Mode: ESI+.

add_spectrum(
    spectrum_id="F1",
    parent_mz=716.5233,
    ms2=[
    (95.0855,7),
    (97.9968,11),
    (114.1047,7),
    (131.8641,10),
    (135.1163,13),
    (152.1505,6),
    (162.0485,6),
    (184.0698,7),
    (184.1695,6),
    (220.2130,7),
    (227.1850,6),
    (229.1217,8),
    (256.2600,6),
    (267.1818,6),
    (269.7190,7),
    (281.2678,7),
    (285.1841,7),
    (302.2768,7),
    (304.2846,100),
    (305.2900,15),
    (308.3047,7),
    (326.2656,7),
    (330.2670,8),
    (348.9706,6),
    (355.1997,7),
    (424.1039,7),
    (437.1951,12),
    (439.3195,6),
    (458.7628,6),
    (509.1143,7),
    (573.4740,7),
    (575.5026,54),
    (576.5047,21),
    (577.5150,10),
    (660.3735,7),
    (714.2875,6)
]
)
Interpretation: Ion formula probably C39H75NO8P+. Likely class: Glycerophospholipids. RT 6.0 min.
Peak assignments: 577.5150: C37H69O4+ | 575.5026: C37H67O4+ | 355.1997: C19H32O4P+ | 326.2656: C19H36NO3+ | 304.2846: C17H38NO3+ | 229.1217: C15H17O2+ | 184.1695: C11H22NO+ | 135.1163: C10H15+ | 95.0855: C7H11+

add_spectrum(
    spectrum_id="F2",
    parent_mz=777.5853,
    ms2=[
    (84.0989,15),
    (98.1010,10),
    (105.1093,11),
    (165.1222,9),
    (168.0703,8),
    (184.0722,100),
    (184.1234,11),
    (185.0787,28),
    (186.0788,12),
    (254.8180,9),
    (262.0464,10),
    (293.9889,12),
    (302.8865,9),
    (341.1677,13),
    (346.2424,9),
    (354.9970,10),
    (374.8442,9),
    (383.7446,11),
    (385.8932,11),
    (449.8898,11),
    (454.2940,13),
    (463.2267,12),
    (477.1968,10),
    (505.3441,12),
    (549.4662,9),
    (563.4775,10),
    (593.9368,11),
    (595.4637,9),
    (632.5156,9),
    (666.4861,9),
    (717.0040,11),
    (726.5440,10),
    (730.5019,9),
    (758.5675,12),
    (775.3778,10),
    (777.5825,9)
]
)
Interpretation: Ion formula probably C45H82N2O6P+. A better scan would help confirm this. RT 7.8 min.

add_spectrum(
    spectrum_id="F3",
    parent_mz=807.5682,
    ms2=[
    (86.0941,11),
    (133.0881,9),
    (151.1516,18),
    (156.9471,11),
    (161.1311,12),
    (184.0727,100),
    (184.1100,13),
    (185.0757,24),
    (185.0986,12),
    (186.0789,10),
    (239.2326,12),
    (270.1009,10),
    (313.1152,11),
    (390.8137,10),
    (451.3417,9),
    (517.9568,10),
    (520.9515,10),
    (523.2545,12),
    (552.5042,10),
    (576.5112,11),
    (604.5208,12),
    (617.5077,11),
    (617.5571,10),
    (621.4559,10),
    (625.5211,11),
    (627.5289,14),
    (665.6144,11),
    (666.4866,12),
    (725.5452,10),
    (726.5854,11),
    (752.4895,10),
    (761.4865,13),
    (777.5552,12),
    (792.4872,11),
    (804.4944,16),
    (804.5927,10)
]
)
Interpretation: Tentatively the lipid PC 38:6 (C46H80NO8P, [M+H]+). The selected precursor is its M+1 isotope peak. RT 8.1 min.

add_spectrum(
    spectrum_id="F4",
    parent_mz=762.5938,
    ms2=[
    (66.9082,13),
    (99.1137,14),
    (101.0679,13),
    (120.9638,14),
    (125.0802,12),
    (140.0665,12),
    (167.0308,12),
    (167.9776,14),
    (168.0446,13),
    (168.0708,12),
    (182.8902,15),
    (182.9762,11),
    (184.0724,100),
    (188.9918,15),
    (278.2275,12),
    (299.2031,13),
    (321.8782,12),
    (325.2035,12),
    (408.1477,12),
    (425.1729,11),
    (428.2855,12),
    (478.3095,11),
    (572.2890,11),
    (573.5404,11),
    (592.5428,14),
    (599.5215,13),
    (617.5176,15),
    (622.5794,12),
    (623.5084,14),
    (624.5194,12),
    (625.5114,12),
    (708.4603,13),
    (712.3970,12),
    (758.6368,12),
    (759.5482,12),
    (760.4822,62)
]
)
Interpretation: Ion formula probably C42H85NO8P+. A better scan would help confirm this. RT 8.8 min.

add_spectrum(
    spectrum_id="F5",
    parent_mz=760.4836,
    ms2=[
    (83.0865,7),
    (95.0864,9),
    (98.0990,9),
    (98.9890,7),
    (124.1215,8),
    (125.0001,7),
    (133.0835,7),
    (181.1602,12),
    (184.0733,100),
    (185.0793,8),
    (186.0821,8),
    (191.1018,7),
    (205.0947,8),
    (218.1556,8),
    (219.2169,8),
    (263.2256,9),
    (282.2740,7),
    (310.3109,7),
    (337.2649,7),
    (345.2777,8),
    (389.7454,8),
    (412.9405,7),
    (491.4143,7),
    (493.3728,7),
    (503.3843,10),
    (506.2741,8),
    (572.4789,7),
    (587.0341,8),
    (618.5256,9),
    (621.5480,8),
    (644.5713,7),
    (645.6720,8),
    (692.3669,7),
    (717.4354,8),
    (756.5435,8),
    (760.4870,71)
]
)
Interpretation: Small ions: 95.0864 C7H11+, 83.0865 C6H11+. RT 8.9 min.

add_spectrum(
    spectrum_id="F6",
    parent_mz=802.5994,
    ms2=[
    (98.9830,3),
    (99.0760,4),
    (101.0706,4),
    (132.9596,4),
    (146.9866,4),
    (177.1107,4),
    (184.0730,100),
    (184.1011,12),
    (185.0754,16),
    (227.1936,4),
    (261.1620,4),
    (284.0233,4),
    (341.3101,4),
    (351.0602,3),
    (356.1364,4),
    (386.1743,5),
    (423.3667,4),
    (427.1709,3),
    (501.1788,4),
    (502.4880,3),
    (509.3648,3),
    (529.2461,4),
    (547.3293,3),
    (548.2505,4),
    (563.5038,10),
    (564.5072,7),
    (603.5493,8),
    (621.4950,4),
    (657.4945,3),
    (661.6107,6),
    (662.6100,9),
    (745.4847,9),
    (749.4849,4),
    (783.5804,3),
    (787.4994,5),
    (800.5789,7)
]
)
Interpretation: Likely the lipid PC 36:2;O (C44H84NO9P, [M+H]+). RT 9.8 min.
Peak assignments: 661.6107: C43H81O4+ | 564.5072: C32H71NO4P+ | 563.5038: C36H67O4+

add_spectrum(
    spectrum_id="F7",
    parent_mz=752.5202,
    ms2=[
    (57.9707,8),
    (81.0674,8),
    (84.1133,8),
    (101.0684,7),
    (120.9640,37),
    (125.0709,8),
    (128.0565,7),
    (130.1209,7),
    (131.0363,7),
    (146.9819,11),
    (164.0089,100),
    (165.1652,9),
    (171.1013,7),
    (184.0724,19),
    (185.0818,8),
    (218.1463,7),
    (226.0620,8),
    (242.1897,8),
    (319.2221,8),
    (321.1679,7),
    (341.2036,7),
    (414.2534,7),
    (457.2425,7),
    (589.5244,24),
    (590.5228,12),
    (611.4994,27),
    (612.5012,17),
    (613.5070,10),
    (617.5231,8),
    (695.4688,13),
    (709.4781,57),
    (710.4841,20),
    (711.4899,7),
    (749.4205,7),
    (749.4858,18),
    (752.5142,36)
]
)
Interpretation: Ion formula probably C40H76NNaO8P+. Likely class: Glycerophospholipids. RT 10.7 min.
Peak assignments: 752.5142: C40H76NNaO8P+ precursor | 709.4781: C38H71NaO8P+ | 617.5231: C36H74O5P+ | 612.5012: C39H66NO4+ | 319.2221: C18H32NaO3+ | 242.1897: C17H24N+ | 185.0818: C9H13O4+ | 171.1013: C9H15O3+ | 146.9819: C2H5NaO4P+ | 130.1209: C7H16NO+

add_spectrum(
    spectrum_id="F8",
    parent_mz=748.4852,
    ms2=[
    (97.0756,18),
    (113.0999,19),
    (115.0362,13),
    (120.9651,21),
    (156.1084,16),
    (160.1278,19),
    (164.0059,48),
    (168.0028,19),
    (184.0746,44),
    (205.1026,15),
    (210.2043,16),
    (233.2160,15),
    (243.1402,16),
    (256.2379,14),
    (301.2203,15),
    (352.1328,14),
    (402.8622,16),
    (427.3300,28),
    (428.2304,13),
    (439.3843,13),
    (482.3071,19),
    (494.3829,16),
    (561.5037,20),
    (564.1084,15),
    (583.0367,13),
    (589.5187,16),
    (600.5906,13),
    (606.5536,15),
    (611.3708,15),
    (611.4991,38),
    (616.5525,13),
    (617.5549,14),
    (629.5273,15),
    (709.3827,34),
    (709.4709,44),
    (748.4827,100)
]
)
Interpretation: Small ions: 97.0756 C5H9N2+. RT 11.0 min.

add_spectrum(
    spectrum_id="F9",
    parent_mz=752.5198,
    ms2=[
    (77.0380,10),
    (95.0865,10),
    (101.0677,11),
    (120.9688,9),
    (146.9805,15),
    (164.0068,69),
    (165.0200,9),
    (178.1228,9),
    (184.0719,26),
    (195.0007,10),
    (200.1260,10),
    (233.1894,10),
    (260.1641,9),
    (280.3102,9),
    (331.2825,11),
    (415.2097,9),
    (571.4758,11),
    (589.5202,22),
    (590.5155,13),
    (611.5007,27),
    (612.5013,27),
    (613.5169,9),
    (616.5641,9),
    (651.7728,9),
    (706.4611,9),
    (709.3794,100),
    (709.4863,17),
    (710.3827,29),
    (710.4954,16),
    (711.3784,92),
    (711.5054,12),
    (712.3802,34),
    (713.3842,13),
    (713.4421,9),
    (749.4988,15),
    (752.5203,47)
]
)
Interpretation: Ion formula probably C40H76NNaO8P+. RT 11.5 min.

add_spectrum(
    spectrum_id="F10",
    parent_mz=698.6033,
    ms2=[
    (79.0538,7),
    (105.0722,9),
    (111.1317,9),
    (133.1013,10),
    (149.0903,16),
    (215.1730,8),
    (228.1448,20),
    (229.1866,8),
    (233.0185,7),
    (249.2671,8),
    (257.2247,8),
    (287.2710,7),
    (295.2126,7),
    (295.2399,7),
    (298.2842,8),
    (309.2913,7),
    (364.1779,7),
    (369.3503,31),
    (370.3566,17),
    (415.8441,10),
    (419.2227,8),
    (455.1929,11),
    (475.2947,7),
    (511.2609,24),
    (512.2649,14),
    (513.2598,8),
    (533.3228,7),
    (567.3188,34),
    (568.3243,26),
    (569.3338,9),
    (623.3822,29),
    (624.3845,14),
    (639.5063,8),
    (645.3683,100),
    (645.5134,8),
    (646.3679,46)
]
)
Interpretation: Small ions: 149.0903 C5H13N2O3+, 133.1013 C10H13+, 79.0538 C6H7+. RT 12.0 min.

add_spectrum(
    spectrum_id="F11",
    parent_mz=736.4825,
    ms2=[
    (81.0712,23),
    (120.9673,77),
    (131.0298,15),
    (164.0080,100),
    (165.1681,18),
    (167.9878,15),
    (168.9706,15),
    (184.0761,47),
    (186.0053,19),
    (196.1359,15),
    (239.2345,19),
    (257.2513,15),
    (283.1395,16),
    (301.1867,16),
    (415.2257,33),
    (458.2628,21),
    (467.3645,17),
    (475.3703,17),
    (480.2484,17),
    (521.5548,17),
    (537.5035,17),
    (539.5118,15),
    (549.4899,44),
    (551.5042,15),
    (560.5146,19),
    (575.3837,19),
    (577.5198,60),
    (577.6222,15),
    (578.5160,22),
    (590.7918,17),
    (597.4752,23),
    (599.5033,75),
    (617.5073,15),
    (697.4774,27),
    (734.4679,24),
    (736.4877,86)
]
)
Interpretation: Candidate ion formulas, none certain: C39H72NNaO8P+ (score 0.08, explains 88%). RT 12.6 min.

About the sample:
Study organism: Homo sapiens
Mass spectrometer: maXis
Study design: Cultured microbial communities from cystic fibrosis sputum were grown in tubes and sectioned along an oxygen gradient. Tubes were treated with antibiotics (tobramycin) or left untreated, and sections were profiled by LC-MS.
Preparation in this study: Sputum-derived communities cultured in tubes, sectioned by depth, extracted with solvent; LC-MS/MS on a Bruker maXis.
Treatment: untreated
Material: sputum culture section
Data set: 3D WinCF Tubes
Tags: cystic fibrosis
Repository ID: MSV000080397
